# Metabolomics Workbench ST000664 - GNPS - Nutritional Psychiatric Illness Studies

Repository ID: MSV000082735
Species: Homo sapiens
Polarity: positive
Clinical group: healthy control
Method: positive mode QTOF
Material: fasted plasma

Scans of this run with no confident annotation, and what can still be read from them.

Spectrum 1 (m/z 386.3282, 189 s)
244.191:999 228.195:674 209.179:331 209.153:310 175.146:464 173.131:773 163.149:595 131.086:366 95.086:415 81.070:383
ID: Fragments with one fitting formula: 163.149 C12H19+, 131.086 C10H11+, 95.086 C7H11+, 81.070 C6H9+. No formula scored well. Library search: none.

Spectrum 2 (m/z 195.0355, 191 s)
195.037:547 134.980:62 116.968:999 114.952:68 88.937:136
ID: Reads as inorganic or metal-containing ion. (p = 0.80)

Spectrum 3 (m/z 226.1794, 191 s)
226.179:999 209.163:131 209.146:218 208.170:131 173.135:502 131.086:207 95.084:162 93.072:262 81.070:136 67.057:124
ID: The ion is C13H24NO2+. This scan alone may not settle the call.

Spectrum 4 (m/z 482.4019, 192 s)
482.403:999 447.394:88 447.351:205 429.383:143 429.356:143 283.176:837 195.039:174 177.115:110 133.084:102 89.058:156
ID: Likely formula C25H52O7 ([M+NH4]+, ion C25H56NO7+). This scan alone may not settle the call. (p = 0.86).
Peak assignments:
- 283.176 C12H27O7+
- 429.356 C25H49O5+ (2 H2O + NH3 lost)
- 482.403 precursor
Chance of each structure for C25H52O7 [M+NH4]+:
- CCCCCCCCCCCCCOCCOCCOCCOCCOCCOCCO: 0.21
- CCCCCCCCCCCC(C)OCCOCCOCCOCCOCCOCCO (in silico): 0.07
- none of these: 0.72

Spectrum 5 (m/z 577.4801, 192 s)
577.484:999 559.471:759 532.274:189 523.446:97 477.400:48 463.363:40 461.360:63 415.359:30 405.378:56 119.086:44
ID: Likely formula C36H64O5 ([M+H]+, ion C36H65O5+). (p = 0.77).
Peak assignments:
- 119.086 C9H11+
- 559.471 C36H63O4+ (H2O lost)
- 577.484 precursor

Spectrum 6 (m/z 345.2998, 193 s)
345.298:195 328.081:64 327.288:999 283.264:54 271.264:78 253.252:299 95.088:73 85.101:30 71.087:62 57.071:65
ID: Tentatively the lipid MG 17:0 (C20H40O4, [M+H]+). (p = 0.62).
Peak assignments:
- 253.252 C17H33O+ (C3H8O3 lost)
- 271.264 C17H35O2+ (C3H6O2 lost)
- 283.264 C18H35O2+ (C2H6O2 lost)
- 327.288 C20H39O3+ (H2O lost)
- 345.298 precursor

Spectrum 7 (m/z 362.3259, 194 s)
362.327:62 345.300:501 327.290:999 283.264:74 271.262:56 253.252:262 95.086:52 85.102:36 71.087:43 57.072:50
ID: Likely the lipid MG 17:0 (C20H40O4, [M+NH4]+). (p = 0.83).
Peak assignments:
- 71.087 C5H11+
- 95.086 C7H11+
- 253.252 C17H33O+
- 271.262 C17H35O2+ (C3H9NO2 lost)
- 283.264 C18H35O2+ (C2H9NO2 lost)
- 327.290 C20H39O3+ (H2O + NH3 lost)
- 345.300 C20H41O4+ (NH3 lost)
- 362.327 precursor

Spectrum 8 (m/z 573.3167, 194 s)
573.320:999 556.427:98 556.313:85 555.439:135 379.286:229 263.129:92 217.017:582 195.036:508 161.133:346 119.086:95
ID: Fragments with one fitting formula: 161.133 C12H17+, 119.086 C9H11+. No formula scored well. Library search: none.

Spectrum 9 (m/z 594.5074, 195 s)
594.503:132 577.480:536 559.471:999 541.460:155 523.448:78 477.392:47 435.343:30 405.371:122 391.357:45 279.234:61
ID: Likely formula C36H64O5 ([M+NH4]+, ion C36H68NO5+). (p = 0.87).
Peak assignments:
- 279.234 C18H31O2+
- 391.357 C26H47O2+
- 405.371 C27H49O2+
- 477.392 C30H53O4+
- 541.460 C36H61O3+ (2 H2O + NH3 lost)
- 559.471 C36H63O4+ (H2O + NH3 lost)
- 577.480 C36H65O5+ (NH3 lost)

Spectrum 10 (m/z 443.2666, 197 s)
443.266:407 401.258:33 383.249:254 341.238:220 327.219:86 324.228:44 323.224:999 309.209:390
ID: Neutral losses: C2H4O2 to 383.249. Tentative formulas, best first: C21H39N4O4S+ (97% of fragment height). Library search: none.

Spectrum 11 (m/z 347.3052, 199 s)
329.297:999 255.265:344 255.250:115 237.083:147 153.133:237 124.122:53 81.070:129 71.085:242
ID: Neutral losses: H2O to 329.297. Fragments with one fitting formula: 81.070 C6H9+, 71.085 C5H11+. No formula scored well. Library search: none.

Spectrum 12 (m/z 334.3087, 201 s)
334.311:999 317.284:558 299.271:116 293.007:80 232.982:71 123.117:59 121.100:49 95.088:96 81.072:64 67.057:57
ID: The ion is C22H40NO+. This scan alone may not settle the call. (p = 0.97).
Peak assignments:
- 123.117 C9H15+
- 317.284 C22H37O+ (NH3 lost)
- 334.311 precursor

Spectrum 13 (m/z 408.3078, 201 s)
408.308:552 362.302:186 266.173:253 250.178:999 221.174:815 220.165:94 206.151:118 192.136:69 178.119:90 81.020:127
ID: Tentative composition C22H43NNaO4+. This ion alone may not settle the call. (p = 0.67).
Peak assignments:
- 81.020 C4H3NO+•
- 192.136 C10H19NNaO+
- 206.151 C11H21NNaO+
- 221.174 C11H25O4+
- 250.178 C13H25NNaO2+
- 266.173 C13H25NNaO3+
- 362.302 C21H41NNaO2+ (CH2O2 lost)
- 408.308 precursor

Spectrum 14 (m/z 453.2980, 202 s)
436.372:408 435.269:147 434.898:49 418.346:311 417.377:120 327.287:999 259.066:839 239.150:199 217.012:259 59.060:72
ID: Tentative composition C22H46O7P+. This scan alone may not settle the call.

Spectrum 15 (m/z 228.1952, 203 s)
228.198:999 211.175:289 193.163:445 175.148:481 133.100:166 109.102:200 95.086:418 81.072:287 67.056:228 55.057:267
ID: The ion is C13H26NO2+. This scan alone may not settle the call.

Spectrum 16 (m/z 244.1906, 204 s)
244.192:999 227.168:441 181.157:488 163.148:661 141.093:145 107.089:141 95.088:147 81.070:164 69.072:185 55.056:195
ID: Tentative composition C13H26NO3+. This scan alone may not settle the call.

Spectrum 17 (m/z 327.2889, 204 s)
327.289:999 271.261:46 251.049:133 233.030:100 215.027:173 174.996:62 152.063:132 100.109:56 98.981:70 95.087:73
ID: No formula scored well. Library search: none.

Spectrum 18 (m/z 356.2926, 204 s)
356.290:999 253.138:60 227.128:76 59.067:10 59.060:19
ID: Tentative composition C22H39NNaO+. This ion alone may not settle the call.

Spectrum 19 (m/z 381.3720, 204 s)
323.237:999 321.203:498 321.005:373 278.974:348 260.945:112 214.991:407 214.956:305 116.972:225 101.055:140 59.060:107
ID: Tentative composition C25H49O2+. This scan alone may not settle the call. Some main peaks are unassigned, so the spectrum may be mixed.

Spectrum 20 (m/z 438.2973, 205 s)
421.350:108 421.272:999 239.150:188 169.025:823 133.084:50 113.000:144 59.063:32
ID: Tentative composition C21H45NO6P+. This spectrum alone may not be enough to confirm it. (p = 0.78).
Peak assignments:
- 113.000 CH6O4P+
- 169.025 C4H10O5P+
- 421.272 C21H42O6P+ (NH3 lost)

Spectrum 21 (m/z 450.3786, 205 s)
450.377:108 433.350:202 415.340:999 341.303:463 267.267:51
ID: Tentatively 3-(2,3-Dihydroxypropoxy)-2-hydroxypropyl stearate, CCCCCCCCCCCCCCCCCC(=O)OCC(O)COCC(O)CO or a related isomer (C24H48O6, [M+NH4]+). (p = 0.65).
Peak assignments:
- 341.303 C21H41O3+
- 415.340 C24H47O5+ (H2O + NH3 lost)
- 433.350 C24H49O6+ (NH3 lost)
- 450.377 precursor
Chance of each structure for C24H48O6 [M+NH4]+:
- 3-(2,3-Dihydroxypropoxy)-2-hydroxypropyl stearate, CCCCCCCCCCCCCCCCCC(=O)OCC(O)COCC(O)CO: 0.65
- CC(C)CCCCCCCCCCCCCCC(=O)OCC(O)COCC(O)CO: 0.09
- CCCCCCCCCCCCCCCCCC(=O)OC(CO)COCC(O)CO: 0.04
- [2-(2,3-dihydroxypropoxy)-3-hydroxypropyl] octadecanoate, CCCCCCCCCCCCCCCCCC(=O)OCC(CO)OCC(O)CO: 0.04
- none of these: 0.18

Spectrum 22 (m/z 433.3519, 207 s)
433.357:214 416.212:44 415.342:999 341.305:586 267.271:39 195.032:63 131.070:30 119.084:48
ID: Tentatively 3-(2,3-Dihydroxypropoxy)-2-hydroxypropyl stearate, CCCCCCCCCCCCCCCCCC(=O)OCC(O)COCC(O)CO or a related isomer (C24H48O6, [M+H]+). (p = 0.64).
Peak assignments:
- 341.305 C21H41O3+ (C3H8O3 lost)
- 415.342 C24H47O5+ (H2O lost)
- 433.357 precursor
Chance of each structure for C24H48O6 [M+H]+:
- 3-(2,3-Dihydroxypropoxy)-2-hydroxypropyl stearate, CCCCCCCCCCCCCCCCCC(=O)OCC(O)COCC(O)CO: 0.64
- CCCCCCCCCCCCCCCCCC(=O)OC(CO)COCC(O)CO: 0.09
- [2-(2,3-dihydroxypropoxy)-3-hydroxypropyl] octadecanoate, CCCCCCCCCCCCCCCCCC(=O)OCC(CO)OCC(O)CO: 0.04
- CC(C)CCCCCCCCCCCCCCC(=O)OCC(O)COCC(O)CO: 0.03
- none of these: 0.20

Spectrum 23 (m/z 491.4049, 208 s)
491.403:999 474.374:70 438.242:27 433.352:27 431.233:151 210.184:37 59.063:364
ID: The ion is C26H55N2O6+. This ion alone may not settle the call.

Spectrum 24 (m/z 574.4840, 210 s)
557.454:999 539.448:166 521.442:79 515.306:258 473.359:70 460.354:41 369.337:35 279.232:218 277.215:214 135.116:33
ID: Tentative composition C36H64NO4+. (p = 0.77).
Peak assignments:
- 277.215 C18H29O2+
- 279.232 C18H31O2+
- 539.448 C36H59O3+ (H2O + NH3 lost)
- 557.454 C36H61O4+ (NH3 lost)

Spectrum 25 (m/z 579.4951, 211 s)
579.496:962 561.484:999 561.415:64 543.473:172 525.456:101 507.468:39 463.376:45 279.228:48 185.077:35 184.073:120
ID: Tentative composition C36H67O5+. This ion alone may not settle the call.

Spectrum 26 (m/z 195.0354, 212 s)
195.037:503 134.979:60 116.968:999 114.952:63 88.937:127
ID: Reads as inorganic or metal-containing ion. (p = 0.80)

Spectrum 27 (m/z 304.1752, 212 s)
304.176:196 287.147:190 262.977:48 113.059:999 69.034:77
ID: [M+NH4]+ of C14H22O6, probably C=C(C)C(=O)OCCOCCOCCOC(=O)C(=C)C. (p = 0.79).
Peak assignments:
- 69.034 C4H5O+
- 113.059 C6H9O2+
- 304.176 precursor
Chance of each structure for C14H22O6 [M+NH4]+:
- C=C(C)C(=O)OCCOCCOCCOC(=O)C(=C)C: 0.79
- none of these: 0.21

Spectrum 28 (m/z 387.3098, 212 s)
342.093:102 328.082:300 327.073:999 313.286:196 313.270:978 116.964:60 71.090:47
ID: Tentative composition C22H43O5+. This scan alone may not settle the call.

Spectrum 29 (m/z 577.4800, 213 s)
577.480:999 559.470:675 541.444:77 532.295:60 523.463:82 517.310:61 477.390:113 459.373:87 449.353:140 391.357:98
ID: Tentative composition C36H65O5+. (p = 0.63).
Peak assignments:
- 391.357 C26H47O2+
- 559.470 C36H63O4+ (H2O lost)
- 577.480 precursor

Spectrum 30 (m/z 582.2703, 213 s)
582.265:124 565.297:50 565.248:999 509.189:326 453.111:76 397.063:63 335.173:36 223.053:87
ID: Tentative composition C29H46NO7P2+. (p = 0.59).
Peak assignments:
- 223.053 C11H12O3P+
- 397.063 C17H19O7P2+
- 509.189 C25H35O7P2+ (C4H11N lost)
- 565.248 C29H43O7P2+ (NH3 lost)

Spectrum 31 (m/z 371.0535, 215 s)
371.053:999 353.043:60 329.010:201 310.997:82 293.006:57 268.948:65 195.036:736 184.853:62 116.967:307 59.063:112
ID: Reads as metal adduct ion. (p = 0.78)

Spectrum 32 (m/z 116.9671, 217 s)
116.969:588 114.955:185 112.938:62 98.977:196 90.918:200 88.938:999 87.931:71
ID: Reads as inorganic or metal-containing ion. (p = 0.80)

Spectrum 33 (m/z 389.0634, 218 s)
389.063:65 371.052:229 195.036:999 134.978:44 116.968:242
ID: Possibly a dimer of the ion at 195.036. No formula scored well. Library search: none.

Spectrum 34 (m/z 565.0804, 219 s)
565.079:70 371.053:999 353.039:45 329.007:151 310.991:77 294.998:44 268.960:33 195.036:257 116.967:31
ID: Tentative formulas, best first: C16H27N2O16P2+ (100% of fragment height). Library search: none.
